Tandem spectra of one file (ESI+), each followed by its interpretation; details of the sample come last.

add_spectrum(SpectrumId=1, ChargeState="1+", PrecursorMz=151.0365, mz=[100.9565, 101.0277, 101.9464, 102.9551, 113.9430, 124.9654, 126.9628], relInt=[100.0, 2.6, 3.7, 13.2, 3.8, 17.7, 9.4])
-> Likely inorganic or metal-containing ion. Estimated probability 0.80. Retention 39.7 min.

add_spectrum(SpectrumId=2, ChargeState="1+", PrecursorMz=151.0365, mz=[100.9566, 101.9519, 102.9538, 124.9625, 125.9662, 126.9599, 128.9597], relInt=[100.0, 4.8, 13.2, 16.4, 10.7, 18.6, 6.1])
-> Likely inorganic or metal-containing ion. Estimated probability 0.80. Retention 39.4 min.

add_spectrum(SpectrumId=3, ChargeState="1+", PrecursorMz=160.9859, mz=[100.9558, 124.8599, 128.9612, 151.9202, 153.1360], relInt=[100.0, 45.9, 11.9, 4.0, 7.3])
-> Likely inorganic or metal-containing ion. Estimated probability 0.65. Retention 38.4 min.

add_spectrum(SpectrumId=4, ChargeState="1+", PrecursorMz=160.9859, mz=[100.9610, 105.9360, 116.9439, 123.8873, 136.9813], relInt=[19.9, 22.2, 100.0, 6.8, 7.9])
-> Likely inorganic or metal-containing ion. Estimated probability 0.65. Retention 39.4 min.

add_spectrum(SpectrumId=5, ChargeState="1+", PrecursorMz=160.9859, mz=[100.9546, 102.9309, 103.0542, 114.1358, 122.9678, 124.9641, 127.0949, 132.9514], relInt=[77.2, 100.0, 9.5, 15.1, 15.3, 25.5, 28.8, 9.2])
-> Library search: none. Formula: undetermined. Mass differences fit 2 H2O to 124.9641. Retention 40.1 min.

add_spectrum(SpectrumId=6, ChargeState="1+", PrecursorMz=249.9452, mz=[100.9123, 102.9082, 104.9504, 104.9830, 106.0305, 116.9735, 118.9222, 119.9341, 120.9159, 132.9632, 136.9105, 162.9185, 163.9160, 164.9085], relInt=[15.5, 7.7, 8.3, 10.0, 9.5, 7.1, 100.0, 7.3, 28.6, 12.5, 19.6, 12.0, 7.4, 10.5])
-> Likely inorganic or metal-containing ion. Estimated probability 0.65. Retention 40.4 min.

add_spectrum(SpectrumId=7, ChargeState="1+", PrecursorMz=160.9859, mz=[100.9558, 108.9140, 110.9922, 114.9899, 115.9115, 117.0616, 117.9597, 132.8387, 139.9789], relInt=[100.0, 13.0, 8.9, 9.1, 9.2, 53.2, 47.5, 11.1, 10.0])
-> Likely inorganic or metal-containing ion. Estimated probability 0.65. Retention 38.7 min.

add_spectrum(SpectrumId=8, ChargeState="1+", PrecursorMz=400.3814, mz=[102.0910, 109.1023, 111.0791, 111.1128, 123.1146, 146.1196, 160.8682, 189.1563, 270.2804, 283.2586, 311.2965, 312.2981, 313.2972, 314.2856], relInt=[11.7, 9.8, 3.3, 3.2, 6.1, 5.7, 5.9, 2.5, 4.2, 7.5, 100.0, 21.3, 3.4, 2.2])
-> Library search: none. Tentative formulas, best first: C24H50NO3+ (score 0.11, explains 24%). Retention 37.3 min.

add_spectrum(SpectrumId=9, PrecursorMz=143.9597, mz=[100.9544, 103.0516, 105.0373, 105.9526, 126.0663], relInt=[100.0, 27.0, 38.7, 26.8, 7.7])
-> Likely inorganic or metal-containing ion. A better scan would help confirm this. Estimated probability 0.78. Retention 37.8 min.

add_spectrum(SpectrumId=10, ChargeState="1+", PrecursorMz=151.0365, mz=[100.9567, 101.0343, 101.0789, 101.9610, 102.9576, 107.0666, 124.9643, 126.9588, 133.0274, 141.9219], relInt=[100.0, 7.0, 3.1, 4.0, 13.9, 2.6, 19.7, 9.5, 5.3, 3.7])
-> Likely inorganic or metal-containing ion. Estimated probability 0.80. Retention 40.2 min.

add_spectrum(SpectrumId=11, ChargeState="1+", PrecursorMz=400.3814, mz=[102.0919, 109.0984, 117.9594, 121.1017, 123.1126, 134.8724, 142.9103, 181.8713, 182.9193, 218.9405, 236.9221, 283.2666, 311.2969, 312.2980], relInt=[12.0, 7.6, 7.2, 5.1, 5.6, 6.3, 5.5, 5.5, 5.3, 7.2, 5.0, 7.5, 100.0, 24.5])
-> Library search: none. Formula: undetermined. Retention 37.5 min.

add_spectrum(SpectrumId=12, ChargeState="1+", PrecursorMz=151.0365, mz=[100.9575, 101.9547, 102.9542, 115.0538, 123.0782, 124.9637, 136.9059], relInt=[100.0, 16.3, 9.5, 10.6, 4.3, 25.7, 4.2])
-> Likely inorganic or metal-containing ion. Estimated probability 0.80. Retention 38.8 min.

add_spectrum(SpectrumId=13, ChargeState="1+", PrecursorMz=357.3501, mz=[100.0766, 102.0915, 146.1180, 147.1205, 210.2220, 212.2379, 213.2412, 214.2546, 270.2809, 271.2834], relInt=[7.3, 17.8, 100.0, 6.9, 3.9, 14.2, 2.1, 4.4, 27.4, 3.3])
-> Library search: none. Tentative formulas, best first: C21H45N2O2+ (score 0.38, explains 69%). Retention 37.3 min.

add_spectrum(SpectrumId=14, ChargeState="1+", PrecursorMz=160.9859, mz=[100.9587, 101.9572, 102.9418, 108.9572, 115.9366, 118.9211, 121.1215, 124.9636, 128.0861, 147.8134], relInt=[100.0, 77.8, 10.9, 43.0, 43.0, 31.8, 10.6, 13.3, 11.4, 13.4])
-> Likely inorganic or metal-containing ion. Estimated probability 0.65. Retention 38.7 min.

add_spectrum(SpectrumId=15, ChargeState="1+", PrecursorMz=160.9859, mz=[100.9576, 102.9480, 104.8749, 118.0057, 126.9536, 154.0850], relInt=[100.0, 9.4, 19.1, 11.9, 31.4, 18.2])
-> Likely inorganic or metal-containing ion. Estimated probability 0.65. Retention 39.5 min.

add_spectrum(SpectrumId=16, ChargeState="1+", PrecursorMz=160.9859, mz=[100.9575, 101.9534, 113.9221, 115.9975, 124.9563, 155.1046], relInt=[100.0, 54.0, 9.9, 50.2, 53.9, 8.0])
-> Likely inorganic or metal-containing ion. Estimated probability 0.65. Retention 38.0 min.

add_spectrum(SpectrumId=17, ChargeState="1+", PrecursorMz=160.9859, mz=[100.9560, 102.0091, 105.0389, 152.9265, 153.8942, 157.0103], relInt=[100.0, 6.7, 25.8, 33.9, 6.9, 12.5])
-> Likely inorganic or metal-containing ion. Estimated probability 0.65. Retention 39.1 min.

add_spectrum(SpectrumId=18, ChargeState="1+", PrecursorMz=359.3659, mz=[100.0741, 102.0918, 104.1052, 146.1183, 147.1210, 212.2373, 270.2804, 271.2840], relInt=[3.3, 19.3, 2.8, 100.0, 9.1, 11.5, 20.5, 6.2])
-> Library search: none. Tentative formulas, best first: C21H47N2O2+ (score 0.11, explains 51%). Retention 37.3 min.

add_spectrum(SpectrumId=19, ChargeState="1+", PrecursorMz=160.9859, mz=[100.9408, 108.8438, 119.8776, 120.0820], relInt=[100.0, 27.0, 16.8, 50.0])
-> Likely inorganic or metal-containing ion. Estimated probability 0.65. Retention 39.7 min.

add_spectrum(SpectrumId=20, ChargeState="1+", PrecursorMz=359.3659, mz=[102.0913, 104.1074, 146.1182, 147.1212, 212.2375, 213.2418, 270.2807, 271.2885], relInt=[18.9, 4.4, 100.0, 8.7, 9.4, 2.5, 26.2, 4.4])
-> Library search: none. Tentative formulas, best first: C21H47N2O2+ (score 0.14, explains 71%). Retention 37.4 min.

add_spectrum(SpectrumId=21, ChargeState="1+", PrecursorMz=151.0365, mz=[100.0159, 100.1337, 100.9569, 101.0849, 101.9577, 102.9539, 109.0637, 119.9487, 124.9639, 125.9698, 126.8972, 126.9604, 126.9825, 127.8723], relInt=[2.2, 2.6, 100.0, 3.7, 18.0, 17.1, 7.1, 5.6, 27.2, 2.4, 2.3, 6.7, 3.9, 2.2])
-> Likely inorganic or metal-containing ion. Estimated probability 0.80. Retention 40.0 min.

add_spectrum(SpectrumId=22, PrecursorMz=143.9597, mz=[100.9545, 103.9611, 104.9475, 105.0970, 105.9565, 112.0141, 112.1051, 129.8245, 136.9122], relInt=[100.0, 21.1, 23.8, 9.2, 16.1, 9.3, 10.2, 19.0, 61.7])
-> Likely inorganic or metal-containing ion. Estimated probability 0.65. Retention 38.2 min.

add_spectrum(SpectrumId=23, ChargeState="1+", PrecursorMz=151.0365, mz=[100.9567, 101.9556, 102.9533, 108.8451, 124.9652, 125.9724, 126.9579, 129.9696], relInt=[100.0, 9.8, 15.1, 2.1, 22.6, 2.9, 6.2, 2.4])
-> Likely inorganic or metal-containing ion. Estimated probability 0.80. Retention 37.9 min.

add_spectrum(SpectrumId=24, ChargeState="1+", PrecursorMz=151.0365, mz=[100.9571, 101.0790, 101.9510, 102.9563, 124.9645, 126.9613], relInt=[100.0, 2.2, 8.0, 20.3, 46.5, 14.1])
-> Likely inorganic or metal-containing ion. Estimated probability 0.80. Retention 38.3 min.

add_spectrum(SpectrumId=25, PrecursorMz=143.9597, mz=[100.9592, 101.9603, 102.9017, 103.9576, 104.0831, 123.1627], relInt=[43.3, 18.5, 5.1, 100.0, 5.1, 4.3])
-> Likely inorganic or metal-containing ion. Estimated probability 0.80. Retention 37.7 min.

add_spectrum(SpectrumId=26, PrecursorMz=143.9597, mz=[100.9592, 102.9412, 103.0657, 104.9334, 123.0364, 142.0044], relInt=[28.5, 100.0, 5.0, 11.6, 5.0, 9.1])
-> Likely inorganic or metal-containing ion. Estimated probability 0.65. Retention 40.3 min.

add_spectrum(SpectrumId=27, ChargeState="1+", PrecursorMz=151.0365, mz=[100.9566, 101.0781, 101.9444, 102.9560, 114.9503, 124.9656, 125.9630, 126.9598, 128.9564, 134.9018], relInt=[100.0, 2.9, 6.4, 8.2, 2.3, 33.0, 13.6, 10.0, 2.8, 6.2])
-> Likely inorganic or metal-containing ion. Estimated probability 0.80. Retention 39.8 min.

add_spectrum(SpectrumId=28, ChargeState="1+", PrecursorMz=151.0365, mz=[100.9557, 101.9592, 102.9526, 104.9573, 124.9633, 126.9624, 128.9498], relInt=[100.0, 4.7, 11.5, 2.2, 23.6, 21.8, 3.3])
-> Likely inorganic or metal-containing ion. Estimated probability 0.80. Retention 38.1 min.

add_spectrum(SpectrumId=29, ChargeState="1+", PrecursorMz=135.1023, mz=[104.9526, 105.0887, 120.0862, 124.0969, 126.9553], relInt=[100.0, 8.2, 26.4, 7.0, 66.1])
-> Best ion formula, uncertain: C6H15O3+. A better scan would help confirm this. Some main peaks are unassigned, so the spectrum may be mixed. Retention 39.7 min.

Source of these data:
Mass spectrometer: 6530 QTOF/MS
Sample metadata: run type: blank
Study: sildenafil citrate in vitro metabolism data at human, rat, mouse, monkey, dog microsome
